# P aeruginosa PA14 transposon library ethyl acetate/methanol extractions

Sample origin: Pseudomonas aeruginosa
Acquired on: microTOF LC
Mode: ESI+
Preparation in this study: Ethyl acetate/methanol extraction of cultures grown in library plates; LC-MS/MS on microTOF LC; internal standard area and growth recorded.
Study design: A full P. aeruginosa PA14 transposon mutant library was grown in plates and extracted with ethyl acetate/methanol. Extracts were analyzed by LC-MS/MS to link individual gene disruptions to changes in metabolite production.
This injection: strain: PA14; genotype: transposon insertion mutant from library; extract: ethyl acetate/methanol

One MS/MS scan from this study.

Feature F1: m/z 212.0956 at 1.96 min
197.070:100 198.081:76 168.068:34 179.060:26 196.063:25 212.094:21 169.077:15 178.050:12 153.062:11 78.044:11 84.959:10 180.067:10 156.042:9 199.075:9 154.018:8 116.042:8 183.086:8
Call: Reads as calcium adduct ion (CaC9H18NO2+). Confidence 0.54.
